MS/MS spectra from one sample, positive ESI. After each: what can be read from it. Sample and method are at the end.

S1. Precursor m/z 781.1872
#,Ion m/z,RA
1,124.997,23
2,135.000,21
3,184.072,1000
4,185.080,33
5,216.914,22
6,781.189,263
Likely siloxane background ion. This scan alone may not settle the call. RT 535 s.

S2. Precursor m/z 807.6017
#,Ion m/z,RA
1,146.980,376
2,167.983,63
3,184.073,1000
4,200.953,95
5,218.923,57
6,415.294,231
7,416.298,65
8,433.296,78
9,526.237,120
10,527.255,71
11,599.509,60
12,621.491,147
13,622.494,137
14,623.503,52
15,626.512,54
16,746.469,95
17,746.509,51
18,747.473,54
A weak lead: PC O-38:7, C46H80NO7P, [M+NH4]+. RT 536 s.
Peak formulas, by exact mass: 184.073 C5H15NO4P+ | 621.491 C33H70N2O6P+ | 622.494 C37H69NO4P+

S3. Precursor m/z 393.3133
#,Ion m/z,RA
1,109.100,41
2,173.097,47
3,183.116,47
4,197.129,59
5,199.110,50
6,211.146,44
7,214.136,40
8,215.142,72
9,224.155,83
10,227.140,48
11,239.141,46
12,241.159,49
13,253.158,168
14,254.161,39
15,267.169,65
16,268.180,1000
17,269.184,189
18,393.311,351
Best ion formula, uncertain: C28H41O+. This spectrum alone may not be enough to confirm it. RT 534 s.
Peak formulas, by exact mass: 109.100 C8H13+ | 173.097 C12H13O+ | 183.116 C14H15+ | 199.110 C14H15O+ | 211.146 C16H19+ | 215.142 C15H19O+ | 239.141 C17H19O+ | 241.159 C17H21O+ | 253.158 C18H21O+ | 393.311 C28H41O+ (precursor)
Ranked candidates for C28H40O [M+H]+: Ergosta-4,6,8(14),22-tetraen-3-one, CC(C)C(C)C=CC(C)C1CCC2=C3C=CC4=CC(=O)CCC4(C)C3CCC21C: 0.22 | something else: 0.78

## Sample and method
Source given for the study: animalia
Mass spectrometer: maXis
Preparation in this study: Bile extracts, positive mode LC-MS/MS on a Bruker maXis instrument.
Material: bile
Method: positive mode LC-MS/MS, maXis
Title: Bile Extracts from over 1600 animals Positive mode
